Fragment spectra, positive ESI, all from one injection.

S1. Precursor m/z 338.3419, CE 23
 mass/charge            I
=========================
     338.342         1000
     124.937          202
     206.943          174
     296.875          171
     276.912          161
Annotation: Ion formula C22H44NO+; adduct and structure open. This scan alone may not settle the call. RT 0.3 min.

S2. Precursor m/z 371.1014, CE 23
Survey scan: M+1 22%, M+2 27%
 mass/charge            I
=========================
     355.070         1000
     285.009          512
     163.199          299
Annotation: Reads as siloxane background ion. This scan alone may not settle the call. RT 0.1 min.

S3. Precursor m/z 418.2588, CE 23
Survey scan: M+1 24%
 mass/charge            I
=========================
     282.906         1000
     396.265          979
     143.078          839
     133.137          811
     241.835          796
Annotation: Tentative composition C24H36NO5+. Much of the strong signal is not assigned to this ion. RT 0.2 min.

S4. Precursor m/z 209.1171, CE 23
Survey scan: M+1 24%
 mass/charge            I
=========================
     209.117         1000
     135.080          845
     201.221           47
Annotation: Ion formula C12H17O3+; adduct and structure open. This scan alone may not settle the call. RT 0.2 min.
Annotated peaks: m/z 135.080 C9H11O+; m/z 209.117 C12H17O3+ precursor

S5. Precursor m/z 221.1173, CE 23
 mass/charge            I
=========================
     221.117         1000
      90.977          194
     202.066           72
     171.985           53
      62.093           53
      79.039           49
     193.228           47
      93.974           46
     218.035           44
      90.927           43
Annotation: Tentative composition C13H17O3+. Possibly formed in the source. RT 0.3 min.

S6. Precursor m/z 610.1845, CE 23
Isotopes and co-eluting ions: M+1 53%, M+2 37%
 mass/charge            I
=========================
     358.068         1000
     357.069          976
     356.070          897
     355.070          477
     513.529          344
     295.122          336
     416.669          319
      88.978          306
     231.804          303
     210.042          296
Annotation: Reads as siloxane background ion. This scan alone may not settle the call. RT 0.1 min.

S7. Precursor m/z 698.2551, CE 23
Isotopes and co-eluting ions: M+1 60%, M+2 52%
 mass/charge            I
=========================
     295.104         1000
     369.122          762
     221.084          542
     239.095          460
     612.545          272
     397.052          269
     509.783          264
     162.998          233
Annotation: Reads as siloxane background ion. This scan alone may not settle the call. RT 0.4 min.

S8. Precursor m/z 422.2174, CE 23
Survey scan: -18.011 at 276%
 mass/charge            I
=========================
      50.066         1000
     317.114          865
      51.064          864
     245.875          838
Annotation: Tentative composition C22H32NO7+. This scan alone may not settle the call. Much of the strong signal is not assigned to this ion. RT 0.3 min.

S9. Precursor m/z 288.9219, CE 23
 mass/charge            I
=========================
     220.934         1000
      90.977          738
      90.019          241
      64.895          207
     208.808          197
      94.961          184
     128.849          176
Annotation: Reads as inorganic or metal-containing ion. RT 0.4 min.

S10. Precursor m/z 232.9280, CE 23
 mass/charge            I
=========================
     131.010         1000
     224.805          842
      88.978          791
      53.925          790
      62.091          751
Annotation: Tentative composition C5H3ClNaO5S+. Another ion of the same compound would help confirm this. The spectrum may be mixed. RT 0.3 min.

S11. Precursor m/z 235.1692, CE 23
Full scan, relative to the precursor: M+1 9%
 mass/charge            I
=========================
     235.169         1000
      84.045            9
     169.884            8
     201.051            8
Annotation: Ion formula C15H23O2+; adduct and structure open. This scan alone may not settle the call. RT 0.2 min.

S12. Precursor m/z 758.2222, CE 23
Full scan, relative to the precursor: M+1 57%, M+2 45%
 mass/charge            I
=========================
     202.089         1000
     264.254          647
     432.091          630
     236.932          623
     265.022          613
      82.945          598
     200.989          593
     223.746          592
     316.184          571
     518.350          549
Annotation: Reads as siloxane background ion. This scan alone may not settle the call. RT 0.1 min.

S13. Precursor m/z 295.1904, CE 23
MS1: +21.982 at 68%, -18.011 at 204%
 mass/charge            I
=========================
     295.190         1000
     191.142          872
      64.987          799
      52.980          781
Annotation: Tentative composition C17H27O4+. Another ion of the same compound would help confirm this. RT 0.3 min.

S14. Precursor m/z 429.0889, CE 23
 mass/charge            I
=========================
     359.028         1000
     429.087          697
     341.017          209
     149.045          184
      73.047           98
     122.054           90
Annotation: Reads as siloxane background ion. RT 0.3 min.

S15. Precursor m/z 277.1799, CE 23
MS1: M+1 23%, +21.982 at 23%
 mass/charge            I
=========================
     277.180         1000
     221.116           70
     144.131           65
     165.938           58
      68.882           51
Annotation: Tentative composition C17H25O3+. RT 0.2 min.

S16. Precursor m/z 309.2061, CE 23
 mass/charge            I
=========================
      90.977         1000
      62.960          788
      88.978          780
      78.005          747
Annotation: Tentative composition C18H29O4+. Much of the strong signal is not assigned to this ion. RT 0.3 min.

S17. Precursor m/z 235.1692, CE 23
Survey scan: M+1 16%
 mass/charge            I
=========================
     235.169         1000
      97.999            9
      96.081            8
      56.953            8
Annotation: Tentative composition C15H23O2+. RT 0.0 min.

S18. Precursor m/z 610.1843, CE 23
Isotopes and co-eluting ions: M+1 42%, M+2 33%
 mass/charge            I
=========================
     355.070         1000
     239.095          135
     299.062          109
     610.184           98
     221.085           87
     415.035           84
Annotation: Reads as siloxane background ion. RT 0.3 min.

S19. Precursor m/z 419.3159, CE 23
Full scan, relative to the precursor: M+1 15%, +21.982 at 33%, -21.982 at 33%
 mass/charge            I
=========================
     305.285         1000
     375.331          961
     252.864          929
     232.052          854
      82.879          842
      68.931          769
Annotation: Tentatively Maxacalcitol, C=C1C(=CC=C2CCCC3(C)C2CCC3C(C)OCCC(C)(C)O)CC(O)CC1O (C26H42O4, [M+H]+). Much of the strong signal is not assigned to this ion. RT 0.1 min.

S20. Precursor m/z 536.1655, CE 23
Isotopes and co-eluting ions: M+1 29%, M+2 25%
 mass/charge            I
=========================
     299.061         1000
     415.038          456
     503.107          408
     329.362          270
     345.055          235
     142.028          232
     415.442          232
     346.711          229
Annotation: Reads as siloxane background ion. This scan alone may not settle the call. RT 0.2 min.

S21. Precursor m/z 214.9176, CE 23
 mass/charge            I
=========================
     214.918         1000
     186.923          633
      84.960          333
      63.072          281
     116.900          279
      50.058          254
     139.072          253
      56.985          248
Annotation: Reads as inorganic or metal-containing ion. RT 0.3 min.

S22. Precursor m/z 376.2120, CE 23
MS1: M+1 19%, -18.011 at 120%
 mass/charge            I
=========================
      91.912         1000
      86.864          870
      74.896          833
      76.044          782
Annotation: Tentative composition C21H30NO5+. Another ion of the same compound would help confirm this. Much of the strong signal is not assigned to this ion. RT 0.4 min.

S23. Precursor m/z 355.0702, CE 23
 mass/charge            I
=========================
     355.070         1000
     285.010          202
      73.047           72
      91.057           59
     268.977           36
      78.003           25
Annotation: Reads as siloxane background ion. RT 0.1 min.

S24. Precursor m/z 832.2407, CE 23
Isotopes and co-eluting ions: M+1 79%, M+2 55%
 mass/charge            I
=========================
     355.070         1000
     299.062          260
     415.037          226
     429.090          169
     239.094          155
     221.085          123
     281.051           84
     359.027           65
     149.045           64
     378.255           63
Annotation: Reads as siloxane background ion. RT 0.2 min.

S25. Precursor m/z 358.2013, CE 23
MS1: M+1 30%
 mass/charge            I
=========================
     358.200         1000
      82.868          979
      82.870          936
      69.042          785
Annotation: Tentative composition C21H28NO4+. This scan alone may not settle the call. RT 0.2 min.

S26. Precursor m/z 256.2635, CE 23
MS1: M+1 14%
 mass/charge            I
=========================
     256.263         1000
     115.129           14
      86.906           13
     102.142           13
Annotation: Tentative composition C16H34NO+. RT 0.4 min.

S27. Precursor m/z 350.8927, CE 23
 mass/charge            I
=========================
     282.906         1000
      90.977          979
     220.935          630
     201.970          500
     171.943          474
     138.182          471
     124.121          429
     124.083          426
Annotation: Reads as inorganic or metal-containing ion. RT 0.3 min.

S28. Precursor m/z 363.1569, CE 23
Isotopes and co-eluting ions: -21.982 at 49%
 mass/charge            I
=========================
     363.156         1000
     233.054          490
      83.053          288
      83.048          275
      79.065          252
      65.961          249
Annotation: Tentative composition C21H24NaO4+. Another ion of the same compound would help confirm this. Much of the strong signal is not assigned to this ion. RT 0.2 min.

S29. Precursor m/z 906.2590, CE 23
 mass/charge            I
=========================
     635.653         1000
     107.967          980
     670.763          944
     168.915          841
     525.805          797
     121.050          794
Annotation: Reads as siloxane background ion. This scan alone may not settle the call. RT 0.4 min.

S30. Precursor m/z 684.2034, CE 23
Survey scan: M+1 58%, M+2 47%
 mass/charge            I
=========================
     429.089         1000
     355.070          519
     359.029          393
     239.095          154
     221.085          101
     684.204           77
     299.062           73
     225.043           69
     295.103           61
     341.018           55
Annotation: Reads as siloxane background ion. RT 0.2 min.

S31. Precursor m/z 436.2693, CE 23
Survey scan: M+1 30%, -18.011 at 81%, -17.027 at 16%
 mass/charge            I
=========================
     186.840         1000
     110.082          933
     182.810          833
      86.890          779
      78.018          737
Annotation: Tentative composition C24H38NO6+. Much of the strong signal is not assigned to this ion. RT 0.4 min.

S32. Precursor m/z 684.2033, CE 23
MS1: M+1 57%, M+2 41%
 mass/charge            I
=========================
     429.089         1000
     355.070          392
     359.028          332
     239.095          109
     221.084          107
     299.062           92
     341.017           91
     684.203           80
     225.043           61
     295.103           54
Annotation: Reads as siloxane background ion. RT 0.4 min.

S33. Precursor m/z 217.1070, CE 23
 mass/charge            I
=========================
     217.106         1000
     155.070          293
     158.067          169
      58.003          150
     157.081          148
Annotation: Tentative composition C10H17O5+. RT 0.3 min.

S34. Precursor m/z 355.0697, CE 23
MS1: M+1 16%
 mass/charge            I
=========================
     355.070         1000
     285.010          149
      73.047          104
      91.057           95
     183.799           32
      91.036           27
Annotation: Reads as siloxane background ion. This scan alone may not settle the call. RT 0.4 min.

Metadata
Source: Homo sapiens
Acquired on: Thermo Orbitrap Exploris 240
Study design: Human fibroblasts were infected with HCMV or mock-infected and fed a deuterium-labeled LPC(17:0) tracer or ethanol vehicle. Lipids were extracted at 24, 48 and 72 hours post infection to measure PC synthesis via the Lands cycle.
Material: cultured fibroblast cells
Strain: HFF-hTERT fibroblasts
Treatment: HCMV infection (TB40/E-GFP)
Time: 24 hours post infection
Sample: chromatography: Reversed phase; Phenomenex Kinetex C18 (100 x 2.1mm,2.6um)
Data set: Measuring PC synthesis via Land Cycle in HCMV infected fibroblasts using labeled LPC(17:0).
